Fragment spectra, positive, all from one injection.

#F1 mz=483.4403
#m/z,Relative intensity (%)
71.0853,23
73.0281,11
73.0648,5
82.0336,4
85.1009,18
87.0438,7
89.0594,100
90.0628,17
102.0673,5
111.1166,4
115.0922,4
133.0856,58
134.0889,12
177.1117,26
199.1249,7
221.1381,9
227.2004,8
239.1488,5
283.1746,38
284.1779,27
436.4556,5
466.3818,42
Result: Low-mass fragments fit 89.0594 C4H9O2+, 87.0438 C4H7O2+, 85.1009 C6H13+, 73.0648 C4H9O+, 73.0281 C3H5O2+, 71.0853 C5H11+. No formula scored well. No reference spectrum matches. RT 432 s. Collision energy 35.

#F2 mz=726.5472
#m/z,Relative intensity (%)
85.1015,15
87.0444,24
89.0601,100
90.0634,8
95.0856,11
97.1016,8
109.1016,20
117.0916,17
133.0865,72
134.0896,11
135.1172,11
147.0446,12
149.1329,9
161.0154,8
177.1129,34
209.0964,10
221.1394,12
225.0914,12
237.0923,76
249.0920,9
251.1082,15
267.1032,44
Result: Low-mass fragments fit 95.0856 C7H11+, 89.0601 C4H9O2+, 87.0444 C4H7O2+, 85.1015 C6H13+. No formula scored well. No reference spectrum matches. The spectrum may be mixed. RT 431 s. Collision energy 35.

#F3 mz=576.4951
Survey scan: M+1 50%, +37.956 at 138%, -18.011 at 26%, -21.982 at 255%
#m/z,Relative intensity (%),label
78.0871,1,
84.8871,2,
89.0592,10,
121.0642,2,C8H9O+
133.0852,9,
165.0901,4,C10H13O2+
184.8434,2,
186.9438,2,
195.1222,2,
214.9127,2,
227.1995,3,C14H27O2+
233.1896,3,C16H25O+
239.1961,2,
271.7170,2,
277.2156,6,C18H29O2+
345.7382,2,
447.2579,3,
559.3837,9,
576.4948,100,C34H67NNaO4+ precursor
Result: Probably Cer 34:1;O3, C34H67NO4, as [M+Na]+. This ion alone may not settle the call. RT 438 s. Collision energy 35.

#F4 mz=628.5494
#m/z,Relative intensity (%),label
85.1009,16,C6H13+
87.0438,21,C4H7O2+
89.0594,100,
103.0386,28,C4H7O3+
133.0855,84,
177.1118,33,
181.0678,20,
191.0908,7,C8H15O5+
207.1221,5,C9H19O5+
221.1380,10,
235.1170,6,C10H19O6+
241.2157,39,C15H29O2+
285.2412,8,C17H33O3+
313.2731,13,C19H37O3+
327.2011,6,
371.2283,8,
415.2534,64,
429.2319,10,
575.5031,6,C37H67O4+ loss of 2 H2O + NH3
611.4290,8,
611.4771,8,
628.5579,7,
Result: Best ion formula, uncertain: C37H74NO6+. The spectrum may be mixed. RT 430 s. Collision energy 35.

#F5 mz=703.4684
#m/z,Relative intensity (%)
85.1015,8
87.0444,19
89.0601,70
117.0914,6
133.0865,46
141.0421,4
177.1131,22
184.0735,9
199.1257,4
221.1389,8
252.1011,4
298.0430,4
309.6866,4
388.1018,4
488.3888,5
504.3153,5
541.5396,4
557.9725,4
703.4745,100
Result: Low-mass fragments fit 89.0601 C4H9O2+, 87.0444 C4H7O2+, 85.1015 C6H13+. No formula scored well. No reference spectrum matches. The spectrum may be mixed. RT 430 s. Collision energy 35.

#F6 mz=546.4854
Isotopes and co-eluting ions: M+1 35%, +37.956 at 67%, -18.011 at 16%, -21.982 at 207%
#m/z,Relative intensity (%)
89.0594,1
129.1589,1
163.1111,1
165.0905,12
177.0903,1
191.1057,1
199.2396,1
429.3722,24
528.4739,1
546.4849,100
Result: Composition C33H65NNaO3+; not identified further. This ion alone may not settle the call. RT 434 s. Collision energy 35.

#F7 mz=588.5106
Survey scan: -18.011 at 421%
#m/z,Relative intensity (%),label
89.0592,4,
95.0854,3,C7H11+
133.0857,3,
146.1537,3,C8H20NO+
149.1323,2,C11H17+
167.1775,2,
182.0439,2,
254.9617,2,
444.1385,3,
556.0754,3,
588.5068,100,C36H66N3O3+ precursor
Result: Best ion formula, uncertain: C36H66N3O3+. A better scan would help confirm this. RT 430 s. Collision energy 35.

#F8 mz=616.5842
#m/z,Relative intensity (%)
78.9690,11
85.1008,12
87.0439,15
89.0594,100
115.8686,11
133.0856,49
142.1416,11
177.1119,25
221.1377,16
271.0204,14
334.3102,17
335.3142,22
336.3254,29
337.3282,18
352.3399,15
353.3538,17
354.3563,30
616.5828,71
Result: Low-mass fragments fit 89.0594 C4H9O2+, 87.0439 C4H7O2+, 85.1008 C6H13+. No formula scored well. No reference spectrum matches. The spectrum may be mixed. RT 433 s. Collision energy 35.

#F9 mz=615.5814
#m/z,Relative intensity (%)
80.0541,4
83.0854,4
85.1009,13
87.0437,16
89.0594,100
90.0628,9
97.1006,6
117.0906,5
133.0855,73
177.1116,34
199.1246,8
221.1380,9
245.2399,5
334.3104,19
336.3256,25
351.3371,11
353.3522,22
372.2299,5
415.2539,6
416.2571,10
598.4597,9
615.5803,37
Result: Low-mass fragments fit 117.0906 C6H13O2+, 97.1006 C7H13+, 89.0594 C4H9O2+, 87.0437 C4H7O2+, 85.1009 C6H13+. No formula scored well. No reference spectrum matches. The spectrum may be mixed. RT 436 s. Collision energy 35.

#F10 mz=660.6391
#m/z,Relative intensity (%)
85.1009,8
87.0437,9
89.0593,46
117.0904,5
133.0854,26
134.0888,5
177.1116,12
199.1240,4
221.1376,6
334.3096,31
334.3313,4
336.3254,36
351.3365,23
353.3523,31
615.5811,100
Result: Mass differences fit C2H7N to 615.5811. Low-mass fragments fit 89.0593 C4H9O2+, 87.0437 C4H7O2+, 85.1009 C6H13+. No formula scored well. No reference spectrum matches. The spectrum may be mixed. RT 433 s. Collision energy 35.

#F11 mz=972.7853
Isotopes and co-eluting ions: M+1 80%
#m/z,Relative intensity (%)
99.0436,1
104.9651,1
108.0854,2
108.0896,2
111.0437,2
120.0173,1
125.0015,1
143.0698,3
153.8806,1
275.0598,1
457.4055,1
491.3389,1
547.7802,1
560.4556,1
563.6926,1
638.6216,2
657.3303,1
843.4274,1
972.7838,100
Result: Low-mass fragments fit 143.0698 C7H11O3+, 111.0437 C6H7O2+, 99.0436 C5H7O2+. No formula scored well. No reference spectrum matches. RT 432 s. Collision energy 35.

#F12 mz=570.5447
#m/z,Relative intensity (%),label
85.1008,19,C6H13+
87.0437,9,C4H7O2+
89.0593,100,
103.0386,5,C4H7O3+
133.0855,83,
177.1117,27,
221.1379,7,
227.1999,12,C14H27O2+
250.2527,11,C17H32N+
251.2558,8,
266.2838,5,C18H36N+
271.2618,5,C17H35O2+
283.1741,7,
284.2940,11,C18H38NO+
315.2887,7,C19H39O3+
327.2007,7,
371.2275,57,
507.4956,10,
534.5244,8,C35H68NO2+ loss of 2 H2O
552.5343,52,C35H70NO3+ loss of H2O
553.4302,48,
570.5435,17,C35H72NO4+ precursor
Result: Tentatively the lipid Cer 35:0;O3 (C35H71NO4, [M+H]+). The spectrum may be mixed. RT 436 s. Collision energy 35.

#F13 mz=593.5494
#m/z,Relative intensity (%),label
74.0035,7,
85.1010,12,C6H13+
89.0594,100,
102.0675,9,
111.1167,7,C8H15+
133.0855,50,
133.8893,8,
153.8124,7,
172.8741,7,
177.1118,45,
221.1379,14,
281.7809,7,
287.2815,8,
291.7227,7,
313.9554,7,
408.4482,10,
439.3921,8,
440.7352,8,
456.2689,7,
526.2861,8,
548.7855,8,
593.5457,27,C38H73O4+ precursor
Result: Best ion formula, uncertain: C38H73O4+. The spectrum may be mixed. RT 438 s. Collision energy 35.

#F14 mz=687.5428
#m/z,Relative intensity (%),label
81.0695,5,C6H9+
89.0593,9,
109.1007,4,C8H13+
133.0855,9,
206.1898,64,C14H24N+
234.2211,82,C16H28N+
336.3250,4,C22H42NO+
528.5129,100,C36H66NO+
546.5230,21,C36H68NO2+
669.5339,4,
687.5472,9,C38H76N2O6P+ precursor
Result: Probably PE-Cer 36:2;O2, C38H75N2O6P, as [M+H]+. RT 435 s. Collision energy 35.

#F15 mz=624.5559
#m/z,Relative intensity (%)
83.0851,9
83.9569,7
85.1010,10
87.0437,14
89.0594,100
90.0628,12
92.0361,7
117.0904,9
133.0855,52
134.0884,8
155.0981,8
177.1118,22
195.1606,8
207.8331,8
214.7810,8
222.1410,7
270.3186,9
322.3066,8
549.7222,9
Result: Low-mass fragments fit 117.0904 C6H13O2+, 89.0594 C4H9O2+, 87.0437 C4H7O2+, 85.1010 C6H13+, 83.0851 C6H11+. No formula scored well. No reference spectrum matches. The spectrum may be mixed. RT 434 s. Collision energy 35.

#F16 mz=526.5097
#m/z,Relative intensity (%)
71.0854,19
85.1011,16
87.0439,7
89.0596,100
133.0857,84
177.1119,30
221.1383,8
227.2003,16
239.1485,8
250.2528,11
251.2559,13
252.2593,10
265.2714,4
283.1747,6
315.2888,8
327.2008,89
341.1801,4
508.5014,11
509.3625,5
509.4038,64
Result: Probably Cer 33:1;O2, C33H65NO3, as [M+H]+. What was isolated is the M+2 isotope of that ion. The spectrum may be mixed. RT 436 s. Collision energy 35.

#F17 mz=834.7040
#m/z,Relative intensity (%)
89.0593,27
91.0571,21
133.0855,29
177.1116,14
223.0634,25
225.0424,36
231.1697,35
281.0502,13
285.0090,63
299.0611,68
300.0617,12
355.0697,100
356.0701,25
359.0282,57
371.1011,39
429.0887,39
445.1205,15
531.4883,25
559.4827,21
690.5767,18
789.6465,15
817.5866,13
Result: Low-mass fragments fit 89.0593 C4H9O2+. No formula scored well. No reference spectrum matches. The spectrum may be mixed. RT 436 s. Collision energy 35.

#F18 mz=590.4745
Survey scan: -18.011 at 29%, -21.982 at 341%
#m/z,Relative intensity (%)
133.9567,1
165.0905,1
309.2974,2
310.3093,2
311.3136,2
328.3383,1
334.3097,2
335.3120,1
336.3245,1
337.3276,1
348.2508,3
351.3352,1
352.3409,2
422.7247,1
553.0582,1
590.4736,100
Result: Composition C34H65NNaO5+; not identified further. This ion alone may not settle the call. RT 430 s. Collision energy 35.

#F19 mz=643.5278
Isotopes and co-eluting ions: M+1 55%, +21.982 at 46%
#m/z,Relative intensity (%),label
89.0593,26,
129.0608,6,
133.0854,23,
139.8941,7,
165.0905,42,C10H13O2+
177.0908,6,C11H13O2+
201.1282,6,
205.1220,6,C13H17O2+
248.0085,6,
271.0510,6,
299.7049,6,
301.7101,7,
307.1445,6,
385.1809,6,
425.3074,6,
429.3723,56,C29H49O2+
447.3834,12,C29H51O3+
448.4135,6,
589.5005,16,
607.5068,40,C41H67O3+ loss of 2 H2O
625.5170,45,C41H69O4+ loss of H2O
643.5279,100,C41H71O5+ precursor
Result: Likely formula C41H70O5 ([M+H]+, ion C41H71O5+). RT 434 s. Collision energy 35.

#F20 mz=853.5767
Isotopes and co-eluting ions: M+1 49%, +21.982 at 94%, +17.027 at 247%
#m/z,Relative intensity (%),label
593.5491,100,C38H73O4+
Result: Likely formula C44H85O13P ([M+H]+, ion C44H86O13P+). Likely class: Glycerophospholipids. RT 438 s. Collision energy 35.

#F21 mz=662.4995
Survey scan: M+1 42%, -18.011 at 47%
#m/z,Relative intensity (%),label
136.0613,100,C5H6N5+
662.4995,46,C40H64N5O3+ precursor
Result: Best ion formula, uncertain: C40H64N5O3+. RT 434 s. Collision energy 35.

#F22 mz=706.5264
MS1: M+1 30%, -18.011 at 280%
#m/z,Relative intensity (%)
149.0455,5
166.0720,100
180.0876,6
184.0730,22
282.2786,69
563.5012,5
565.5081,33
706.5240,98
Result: Mass differences fit C2H8NO4P to 565.5081. Low-mass fragments fit 166.0720 C6H8N5O+. No formula scored well. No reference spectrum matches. RT 429 s. Collision energy 35.

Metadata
Sample origin: Homo sapiens
MS platform: Obitrap ID-X Tribrid
Clinical group: deceased body donor
Time: 219 days post-mortem
Material: tibial bone
Method: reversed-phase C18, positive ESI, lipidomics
Decomposition stage: Skeletonised
Title: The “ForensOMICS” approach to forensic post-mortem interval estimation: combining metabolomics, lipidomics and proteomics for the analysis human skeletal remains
